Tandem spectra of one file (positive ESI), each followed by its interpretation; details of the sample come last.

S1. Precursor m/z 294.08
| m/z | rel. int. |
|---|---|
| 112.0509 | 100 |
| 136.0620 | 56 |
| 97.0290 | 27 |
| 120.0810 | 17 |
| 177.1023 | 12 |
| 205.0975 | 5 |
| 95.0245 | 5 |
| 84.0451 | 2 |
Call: Low-mass fragments fit 136.0620 C5H6N5+, 112.0509 C4H6N3O+, 97.0290 C5H5O2+. Commonly read as 136.0620 (protonated adenine), though other structures fit. RT 1.2 min.

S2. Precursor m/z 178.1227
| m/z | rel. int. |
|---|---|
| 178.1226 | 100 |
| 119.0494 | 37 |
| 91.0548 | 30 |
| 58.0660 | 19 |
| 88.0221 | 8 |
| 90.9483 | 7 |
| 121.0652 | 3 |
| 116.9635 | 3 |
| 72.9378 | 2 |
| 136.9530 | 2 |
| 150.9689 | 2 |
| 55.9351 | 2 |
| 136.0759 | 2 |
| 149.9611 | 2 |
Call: Low-mass fragments fit 121.0652 C8H9O+, 91.0548 C7H7+. Commonly read as 91.0548 (benzyl or tropylium), though other structures fit. RT 1.2 min.

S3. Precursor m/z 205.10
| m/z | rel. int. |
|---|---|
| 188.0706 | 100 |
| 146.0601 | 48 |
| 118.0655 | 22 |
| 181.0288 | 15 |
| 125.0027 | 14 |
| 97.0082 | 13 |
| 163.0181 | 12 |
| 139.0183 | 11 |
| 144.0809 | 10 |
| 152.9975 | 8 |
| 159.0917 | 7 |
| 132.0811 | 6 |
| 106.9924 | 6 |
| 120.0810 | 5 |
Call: No confident match or formula. RT 1.2 min.

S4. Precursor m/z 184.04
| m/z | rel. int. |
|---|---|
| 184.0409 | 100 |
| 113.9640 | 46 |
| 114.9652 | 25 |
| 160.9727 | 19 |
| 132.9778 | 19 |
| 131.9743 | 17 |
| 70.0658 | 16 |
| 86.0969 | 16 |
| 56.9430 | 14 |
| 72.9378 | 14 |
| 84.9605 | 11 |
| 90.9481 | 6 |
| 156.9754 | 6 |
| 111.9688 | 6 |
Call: Reads as inorganic or metal-containing ion. RT 1.0 min.

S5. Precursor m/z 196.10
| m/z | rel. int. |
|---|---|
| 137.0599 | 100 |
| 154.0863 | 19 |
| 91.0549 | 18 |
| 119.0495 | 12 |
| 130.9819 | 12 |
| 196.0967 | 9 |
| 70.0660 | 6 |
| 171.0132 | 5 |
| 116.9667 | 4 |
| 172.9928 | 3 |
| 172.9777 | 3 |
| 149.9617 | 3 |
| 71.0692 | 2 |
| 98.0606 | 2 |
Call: No confident match or formula. RT 1.0 min.

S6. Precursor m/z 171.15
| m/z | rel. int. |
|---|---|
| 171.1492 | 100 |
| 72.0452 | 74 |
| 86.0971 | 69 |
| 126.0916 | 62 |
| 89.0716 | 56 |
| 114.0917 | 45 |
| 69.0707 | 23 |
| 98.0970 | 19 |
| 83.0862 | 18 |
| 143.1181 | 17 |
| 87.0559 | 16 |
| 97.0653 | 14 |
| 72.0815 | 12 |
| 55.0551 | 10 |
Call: Low-mass fragments fit 126.0916 C7H12NO+, 114.0917 C6H12NO+, 89.0716 C3H9N2O+. RT 1.1 min.

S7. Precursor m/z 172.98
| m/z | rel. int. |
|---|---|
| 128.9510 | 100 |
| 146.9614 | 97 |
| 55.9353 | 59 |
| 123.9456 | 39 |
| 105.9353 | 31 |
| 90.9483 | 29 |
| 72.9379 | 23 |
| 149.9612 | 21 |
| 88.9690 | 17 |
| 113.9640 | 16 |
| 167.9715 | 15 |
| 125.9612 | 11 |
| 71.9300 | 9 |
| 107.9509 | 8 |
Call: Reads as inorganic or metal-containing ion. RT 1.2 min.

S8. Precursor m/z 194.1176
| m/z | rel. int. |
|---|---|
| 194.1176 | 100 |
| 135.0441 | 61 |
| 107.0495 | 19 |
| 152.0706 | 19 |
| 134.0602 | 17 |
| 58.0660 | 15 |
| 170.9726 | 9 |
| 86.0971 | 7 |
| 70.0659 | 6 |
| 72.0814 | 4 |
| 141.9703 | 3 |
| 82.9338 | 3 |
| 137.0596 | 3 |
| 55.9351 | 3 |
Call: Low-mass fragments fit 152.0706 C8H10NO2+, 107.0495 C7H7O+, 86.0971 C5H12N+. RT 1.3 min.

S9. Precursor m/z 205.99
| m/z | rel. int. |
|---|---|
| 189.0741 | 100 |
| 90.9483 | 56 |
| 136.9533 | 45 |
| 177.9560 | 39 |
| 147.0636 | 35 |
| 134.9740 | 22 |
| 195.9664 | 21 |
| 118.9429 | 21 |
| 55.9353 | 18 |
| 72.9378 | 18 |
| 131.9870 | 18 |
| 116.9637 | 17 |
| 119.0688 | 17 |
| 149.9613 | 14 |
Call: Reads as inorganic or metal-containing ion. This scan alone may not settle the call. RT 1.0 min.

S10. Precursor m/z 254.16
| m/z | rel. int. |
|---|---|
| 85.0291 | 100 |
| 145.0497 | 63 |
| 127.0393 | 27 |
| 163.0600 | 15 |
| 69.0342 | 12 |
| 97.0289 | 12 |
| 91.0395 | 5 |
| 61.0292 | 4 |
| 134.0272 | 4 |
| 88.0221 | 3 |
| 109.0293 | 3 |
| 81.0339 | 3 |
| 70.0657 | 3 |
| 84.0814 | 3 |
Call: No annotation. RT 1.3 min.

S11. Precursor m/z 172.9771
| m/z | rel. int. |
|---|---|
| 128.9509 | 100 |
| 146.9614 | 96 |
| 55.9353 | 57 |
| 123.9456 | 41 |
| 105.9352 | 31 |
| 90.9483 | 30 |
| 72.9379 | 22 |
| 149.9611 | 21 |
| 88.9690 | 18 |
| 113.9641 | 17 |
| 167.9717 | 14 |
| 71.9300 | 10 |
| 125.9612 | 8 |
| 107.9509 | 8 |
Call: Reads as inorganic or metal-containing ion. RT 1.2 min.

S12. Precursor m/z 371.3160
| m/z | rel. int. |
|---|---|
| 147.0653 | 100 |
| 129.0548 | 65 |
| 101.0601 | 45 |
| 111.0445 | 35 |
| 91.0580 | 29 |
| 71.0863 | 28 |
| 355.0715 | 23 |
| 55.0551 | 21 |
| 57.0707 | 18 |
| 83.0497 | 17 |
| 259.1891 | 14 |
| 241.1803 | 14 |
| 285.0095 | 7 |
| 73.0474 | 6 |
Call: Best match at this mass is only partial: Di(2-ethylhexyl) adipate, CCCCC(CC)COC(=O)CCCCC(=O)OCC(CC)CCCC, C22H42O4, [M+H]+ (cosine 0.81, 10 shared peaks). Low-mass fragments fit 147.0653 C6H11O4+, 129.0548 C6H9O3+, 101.0601 C5H9O2+. RT 1.3 min.

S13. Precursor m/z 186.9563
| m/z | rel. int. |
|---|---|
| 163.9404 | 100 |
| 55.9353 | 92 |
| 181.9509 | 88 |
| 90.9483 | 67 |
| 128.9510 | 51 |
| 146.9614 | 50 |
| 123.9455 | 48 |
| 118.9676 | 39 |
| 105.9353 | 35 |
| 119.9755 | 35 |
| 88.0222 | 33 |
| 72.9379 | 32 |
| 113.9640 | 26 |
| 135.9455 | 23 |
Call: Reads as inorganic or metal-containing ion. RT 1.1 min.

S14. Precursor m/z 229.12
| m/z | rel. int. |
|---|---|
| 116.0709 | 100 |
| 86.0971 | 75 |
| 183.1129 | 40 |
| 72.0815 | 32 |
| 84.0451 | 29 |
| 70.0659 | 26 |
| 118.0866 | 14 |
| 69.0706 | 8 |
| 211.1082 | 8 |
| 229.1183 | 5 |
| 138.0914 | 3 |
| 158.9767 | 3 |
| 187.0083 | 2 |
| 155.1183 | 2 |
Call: Low-mass fragments fit 118.0866 C5H12NO2+, 116.0709 C5H10NO2+. RT 1.0 min.

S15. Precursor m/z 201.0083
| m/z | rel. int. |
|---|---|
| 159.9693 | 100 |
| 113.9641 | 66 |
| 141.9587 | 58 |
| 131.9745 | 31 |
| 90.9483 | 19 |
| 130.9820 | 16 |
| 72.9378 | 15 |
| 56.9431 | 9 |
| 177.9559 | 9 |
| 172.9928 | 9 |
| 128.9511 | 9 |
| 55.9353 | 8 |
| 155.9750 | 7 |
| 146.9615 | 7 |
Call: Reads as inorganic or metal-containing ion. RT 1.2 min.

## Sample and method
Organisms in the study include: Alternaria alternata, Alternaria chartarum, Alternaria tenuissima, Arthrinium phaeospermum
Acquired on: Q Exactive Plus
Preparation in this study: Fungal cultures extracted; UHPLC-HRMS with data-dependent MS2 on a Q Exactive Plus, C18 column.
Method: UHPLC-HRMS ddMS2 C18 Q Exactive Plus
Dataset: environmental fungi dataset 01
